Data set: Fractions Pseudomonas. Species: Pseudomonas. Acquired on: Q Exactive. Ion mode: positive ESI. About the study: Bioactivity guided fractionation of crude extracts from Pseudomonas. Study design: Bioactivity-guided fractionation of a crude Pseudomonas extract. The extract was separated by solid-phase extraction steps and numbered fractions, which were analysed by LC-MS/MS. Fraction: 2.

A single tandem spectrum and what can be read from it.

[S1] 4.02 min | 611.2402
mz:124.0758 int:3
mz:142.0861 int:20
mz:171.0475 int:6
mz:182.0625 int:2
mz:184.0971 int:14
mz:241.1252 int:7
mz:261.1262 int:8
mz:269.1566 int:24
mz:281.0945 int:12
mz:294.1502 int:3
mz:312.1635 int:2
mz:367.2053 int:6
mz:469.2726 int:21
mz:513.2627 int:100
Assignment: Precursor loses H3PO4 to 513.2627. Fragments with one fitting formula: 142.0861 C7H12NO2+.
